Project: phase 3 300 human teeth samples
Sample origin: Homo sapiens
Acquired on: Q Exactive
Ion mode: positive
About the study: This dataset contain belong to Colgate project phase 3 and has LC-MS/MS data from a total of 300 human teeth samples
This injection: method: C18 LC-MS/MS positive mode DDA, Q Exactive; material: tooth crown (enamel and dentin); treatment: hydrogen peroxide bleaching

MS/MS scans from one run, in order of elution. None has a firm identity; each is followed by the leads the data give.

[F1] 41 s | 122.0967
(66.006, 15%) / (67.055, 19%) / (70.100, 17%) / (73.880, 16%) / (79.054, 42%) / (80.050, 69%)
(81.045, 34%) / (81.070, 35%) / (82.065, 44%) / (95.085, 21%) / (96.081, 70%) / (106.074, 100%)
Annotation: Ion formula C8H12N+; adduct and structure open.
Fragment ions: 96.081 = C6H10N+ (loss of C2H2) | 95.085 = C7H11+ (loss of HCN) | 82.065 = C5H8N+ (loss of C3H4) | 81.070 = C6H9+ (loss of C2H3N) | 80.050 = C5H6N+ (loss of C3H6) | 79.054 = C6H7+ (loss of C2H5N) | 67.055 = C5H7+ (loss of C3H5N)

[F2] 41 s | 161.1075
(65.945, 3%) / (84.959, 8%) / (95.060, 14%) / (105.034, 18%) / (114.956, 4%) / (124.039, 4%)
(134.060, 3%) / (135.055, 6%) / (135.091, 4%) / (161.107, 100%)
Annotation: Ion formula C10H13N2+; adduct and structure open. A better scan would help confirm this.

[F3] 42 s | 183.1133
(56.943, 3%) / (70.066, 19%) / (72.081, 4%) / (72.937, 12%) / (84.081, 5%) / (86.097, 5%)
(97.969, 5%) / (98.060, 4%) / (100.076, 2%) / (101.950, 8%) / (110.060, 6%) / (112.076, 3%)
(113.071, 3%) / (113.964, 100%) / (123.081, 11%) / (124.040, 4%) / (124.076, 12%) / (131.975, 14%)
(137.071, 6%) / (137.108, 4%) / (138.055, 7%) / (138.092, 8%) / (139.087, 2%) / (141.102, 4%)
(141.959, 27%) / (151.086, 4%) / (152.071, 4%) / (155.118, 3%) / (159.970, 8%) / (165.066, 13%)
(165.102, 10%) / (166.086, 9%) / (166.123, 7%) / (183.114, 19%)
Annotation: Ion formula probably C9H15N2O2+. A better scan would help confirm this. Much of the strong signal is not assigned to this ion.

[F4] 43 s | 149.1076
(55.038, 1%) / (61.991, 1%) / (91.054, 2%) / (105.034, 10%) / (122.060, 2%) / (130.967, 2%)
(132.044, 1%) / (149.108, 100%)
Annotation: Ion formula C9H13N2+; adduct and structure open. A better scan would help confirm this.

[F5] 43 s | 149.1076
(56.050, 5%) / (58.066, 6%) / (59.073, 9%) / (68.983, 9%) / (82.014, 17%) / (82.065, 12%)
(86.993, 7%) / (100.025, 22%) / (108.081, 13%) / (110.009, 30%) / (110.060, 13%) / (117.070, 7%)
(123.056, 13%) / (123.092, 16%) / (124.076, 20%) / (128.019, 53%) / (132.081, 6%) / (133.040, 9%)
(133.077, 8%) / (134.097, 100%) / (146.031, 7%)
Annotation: Ion formula C9H13N2+; adduct and structure open. A better scan would help confirm this. Much of the strong signal is not assigned to this ion.

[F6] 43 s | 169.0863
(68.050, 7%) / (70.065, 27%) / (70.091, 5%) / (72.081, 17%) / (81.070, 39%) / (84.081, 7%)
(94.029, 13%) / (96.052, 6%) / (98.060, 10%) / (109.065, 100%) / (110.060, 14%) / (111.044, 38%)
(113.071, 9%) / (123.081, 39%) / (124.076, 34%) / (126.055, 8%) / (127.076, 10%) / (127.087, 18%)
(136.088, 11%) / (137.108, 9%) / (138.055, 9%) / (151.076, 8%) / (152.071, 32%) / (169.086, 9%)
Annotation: Losses from the precursor: CH2O2 to 123.081, C2H4O2 to 109.065. Small ions: 127.076 C7H11O2+, 126.055 C6H8NO2+, 113.071 C5H9N2O+, 109.065 C7H9O+, 81.070 C6H9+.

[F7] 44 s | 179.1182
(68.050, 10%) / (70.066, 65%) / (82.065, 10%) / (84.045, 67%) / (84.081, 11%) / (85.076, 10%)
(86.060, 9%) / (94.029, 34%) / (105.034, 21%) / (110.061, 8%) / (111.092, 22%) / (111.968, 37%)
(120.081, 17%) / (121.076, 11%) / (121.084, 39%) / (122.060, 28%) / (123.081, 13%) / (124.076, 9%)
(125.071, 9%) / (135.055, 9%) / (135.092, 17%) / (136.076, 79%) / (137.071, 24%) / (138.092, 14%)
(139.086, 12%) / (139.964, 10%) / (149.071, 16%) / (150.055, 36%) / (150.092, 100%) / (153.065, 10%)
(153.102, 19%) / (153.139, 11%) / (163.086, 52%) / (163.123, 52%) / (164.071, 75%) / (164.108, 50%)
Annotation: Ion formula probably C10H15N2O+.
Fragment ions: 153.102 = C8H13N2O+ (loss of C2H2) | 150.092 = C9H12NO+ (loss of CH3N) | 149.071 = C8H9N2O+ (loss of C2H6) | 139.086 = C7H11N2O+ (loss of C3H4) | 138.092 = C8H12NO+ (loss of C2H3N) | 137.071 = C7H9N2O+ (loss of C3H6) | 136.076 = C8H10NO+ (loss of C2H5N) | 135.092 = C8H11N2+ (loss of C2H4O) | 135.055 = C7H7N2O+ (loss of C3H8) | 125.071 = C6H9N2O+ (loss of C4H6) | 124.076 = C7H10NO+ (loss of C3H5N) | 123.081 = C8H11O+ (loss of C2H4N2) | 122.060 = C7H8NO+ (loss of C3H7N) | 121.076 = C7H9N2+ (loss of C3H6O) | 120.081 = C8H10N+ (loss of C2H5NO) | 111.092 = C6H11N2+ (loss of C4H4O) | 110.061 = C6H8NO+ (loss of C4H7N) | 105.034 = C7H5O+ (loss of C3H10N2) | 94.029 = C5H4NO+ (loss of C5H11N) | 86.060 = C4H8NO+ (loss of C6H7N) | 85.076 = C4H9N2+ (loss of C6H6O) | 84.081 = C5H10N+ (loss of C5H5NO) | 84.045 = C4H6NO+ (loss of C6H9N) | 82.065 = C5H8N+ (loss of C5H7NO) | 70.066 = C4H8N+ | 68.050 = C4H6N+

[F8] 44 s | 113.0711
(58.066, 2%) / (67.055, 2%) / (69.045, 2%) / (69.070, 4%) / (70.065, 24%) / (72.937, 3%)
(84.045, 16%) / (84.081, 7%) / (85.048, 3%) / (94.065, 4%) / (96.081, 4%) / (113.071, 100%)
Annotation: Likely formula C5H8N2O ([M+H]+, ion C5H9N2O+).
Candidates for C5H8N2O [M+H]+, with the chance of each: 4-methyl-5,6-dihydro-1H-pyrimidin-2-one, CC1=NC(=O)NCC1 (23%) | none of these (77%)
Fragment ions: 113.071 = precursor | 84.045 = C4H6NO+ (loss of CH3N) | 70.065 = C4H8N+ (loss of HNCO) | 69.045 = C3H5N2+ (loss of C2H4O) | 58.066 = C3H8N+ (loss of C2HNO)

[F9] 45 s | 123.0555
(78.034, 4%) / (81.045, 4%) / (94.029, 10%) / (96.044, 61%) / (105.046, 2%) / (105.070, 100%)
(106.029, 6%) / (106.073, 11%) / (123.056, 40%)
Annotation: Likely formula C6H6N2O ([M+H]+, ion C6H7N2O+).

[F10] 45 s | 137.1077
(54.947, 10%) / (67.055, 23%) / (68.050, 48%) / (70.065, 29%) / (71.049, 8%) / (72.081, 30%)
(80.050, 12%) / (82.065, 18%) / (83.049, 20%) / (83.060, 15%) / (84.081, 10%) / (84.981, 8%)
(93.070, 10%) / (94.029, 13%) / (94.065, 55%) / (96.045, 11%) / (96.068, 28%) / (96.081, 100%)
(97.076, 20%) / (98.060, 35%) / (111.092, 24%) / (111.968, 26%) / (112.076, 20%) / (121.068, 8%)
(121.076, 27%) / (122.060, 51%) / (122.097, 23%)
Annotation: Ion formula probably C8H13N2+.
Fragment ions: 121.076 = C7H9N2+ (loss of CH4) | 111.092 = C6H11N2+ (loss of C2H2) | 97.076 = C5H9N2+ (loss of C3H4) | 96.081 = C6H10N+ (loss of C2H3N) | 94.065 = C6H8N+ (loss of C2H5N) | 93.070 = C7H9+ (loss of CH4N2) | 84.081 = C5H10N+ (loss of C3H3N) | 83.060 = C4H7N2+ (loss of C4H6) | 82.065 = C5H8N+ (loss of C3H5N) | 80.050 = C5H6N+ (loss of C3H7N) | 72.081 = C4H10N+ (loss of C4H3N) | 70.065 = C4H8N+ (loss of C4H5N) | 68.050 = C4H6N+ (loss of C4H7N) | 67.055 = C5H7+ (loss of C3H6N2)

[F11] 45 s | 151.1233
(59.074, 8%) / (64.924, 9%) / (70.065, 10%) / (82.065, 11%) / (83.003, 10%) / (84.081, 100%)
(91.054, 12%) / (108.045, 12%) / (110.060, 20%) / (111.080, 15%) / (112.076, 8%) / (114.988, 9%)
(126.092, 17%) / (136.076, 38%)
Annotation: Likely formula C9H14N2 ([M+H]+, ion C9H15N2+). A better scan would help confirm this.
Candidates for C9H14N2 [M+H]+, with the chance of each: N'-[(1Z,3Z)-penta-1,3-dienyl]but-2-enimidamide, CC=CC=CN=C(N)C=CC (7%) | 2-methyl-1-(pyrrol-1-ylmethyl)cyclopropan-1-amine, CC1CC1(N)Cn1cccc1 (3%) | 6-iminonona-1,4,7-trien-4-amine, C=CCC(N)=CC(=N)C=CC (3%) | none of these (87%)
Fragment ions: 91.054 = C7H7+ (loss of C2H8N2) | 84.081 = C5H10N+ (loss of C4H5N) | 82.065 = C5H8N+ (loss of C4H7N) | 70.065 = C4H8N+ (loss of C5H7N)

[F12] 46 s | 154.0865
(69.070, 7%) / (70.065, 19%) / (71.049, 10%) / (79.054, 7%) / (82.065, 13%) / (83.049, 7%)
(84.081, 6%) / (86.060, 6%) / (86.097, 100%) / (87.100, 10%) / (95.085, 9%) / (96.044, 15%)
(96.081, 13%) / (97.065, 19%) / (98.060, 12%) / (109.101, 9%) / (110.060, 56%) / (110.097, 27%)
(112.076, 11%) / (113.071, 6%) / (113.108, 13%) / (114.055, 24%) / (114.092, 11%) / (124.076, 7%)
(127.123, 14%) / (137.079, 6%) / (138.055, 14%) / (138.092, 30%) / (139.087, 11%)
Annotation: Ion formula probably C8H12NO2+.
Fragment ions: 138.055 = C7H8NO2+ (loss of CH4) | 124.076 = C7H10NO+ (loss of CH2O) | 114.055 = C5H8NO2+ (loss of C3H4) | 112.076 = C6H10NO+ (loss of C2H2O) | 110.097 = C7H12N+ (loss of CO2) | 110.060 = C6H8NO+ (loss of C2H4O) | 98.060 = C5H8NO+ (loss of C3H4O) | 97.065 = C6H9O+ (loss of C2H3NO) | 96.081 = C6H10N+ (loss of C2H2O2) | 96.044 = C5H6NO+ (loss of C3H6O) | 95.085 = C7H11+ (loss of CHNO2) | 86.060 = C4H8NO+ (loss of C4H4O) | 84.081 = C5H10N+ (loss of C3H2O2) | 83.049 = C5H7O+ (loss of C3H5NO) | 82.065 = C5H8N+ (loss of C3H4O2) | 79.054 = C6H7+ (loss of C2H5NO2) | 71.049 = C4H7O+ (loss of C4H5NO) | 70.065 = C4H8N+ (loss of C4H4O2) | 69.070 = C5H9+ (loss of C3H3NO2)

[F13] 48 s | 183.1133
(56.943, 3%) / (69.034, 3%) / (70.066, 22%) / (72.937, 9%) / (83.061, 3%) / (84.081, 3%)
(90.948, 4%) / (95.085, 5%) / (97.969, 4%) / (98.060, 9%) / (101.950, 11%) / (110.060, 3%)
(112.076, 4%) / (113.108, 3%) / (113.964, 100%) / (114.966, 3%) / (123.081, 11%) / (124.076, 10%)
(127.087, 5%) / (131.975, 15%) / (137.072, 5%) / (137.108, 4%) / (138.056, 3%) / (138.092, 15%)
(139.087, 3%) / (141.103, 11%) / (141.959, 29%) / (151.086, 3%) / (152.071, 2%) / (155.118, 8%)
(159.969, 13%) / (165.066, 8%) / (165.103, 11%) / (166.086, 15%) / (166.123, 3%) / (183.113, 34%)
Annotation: Ion formula probably C9H15N2O2+. A better scan would help confirm this. Much of the strong signal is not assigned to this ion.

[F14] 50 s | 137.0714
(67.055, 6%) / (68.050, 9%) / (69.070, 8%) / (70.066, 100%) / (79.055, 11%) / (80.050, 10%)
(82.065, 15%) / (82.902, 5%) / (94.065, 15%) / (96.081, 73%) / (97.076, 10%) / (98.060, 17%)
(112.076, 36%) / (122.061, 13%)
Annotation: Ion formula probably C7H9N2O+.
Candidates for C7H10N2O2 [M+H-H2O]+, with the chance of each: Cyclo-prolylglycine, O=C1NCC(=O)N2CCCC12 (27%) | none of these (73%)
Fragment ions: 98.060 = C5H8NO+ (loss of C2HN) | 94.065 = C6H8N+ (loss of HNCO) | 82.065 = C5H8N+ (loss of C2HNO) | 80.050 = C5H6N+ (loss of C2H3NO) | 79.055 = C6H7+ (loss of CH2N2O) | 70.066 = C4H8N+ (loss of C3HNO) | 69.070 = C5H9+ (loss of C2N2O) | 68.050 = C4H6N+ (loss of C3H3NO) | 67.055 = C5H7+ (loss of C2H2N2O)

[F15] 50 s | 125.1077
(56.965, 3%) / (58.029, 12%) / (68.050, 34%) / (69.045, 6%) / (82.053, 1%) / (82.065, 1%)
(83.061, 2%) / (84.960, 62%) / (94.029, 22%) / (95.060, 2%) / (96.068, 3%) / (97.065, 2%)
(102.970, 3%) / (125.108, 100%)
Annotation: Ion formula probably C7H13N2+. A better scan would help confirm this.

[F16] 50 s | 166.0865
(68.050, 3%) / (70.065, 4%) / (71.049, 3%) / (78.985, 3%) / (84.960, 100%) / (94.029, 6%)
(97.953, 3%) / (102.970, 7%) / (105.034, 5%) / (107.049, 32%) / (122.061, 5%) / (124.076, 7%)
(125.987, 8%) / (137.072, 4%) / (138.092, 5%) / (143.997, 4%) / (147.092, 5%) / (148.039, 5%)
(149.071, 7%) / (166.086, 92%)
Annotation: Ion formula probably C9H12NO2+.
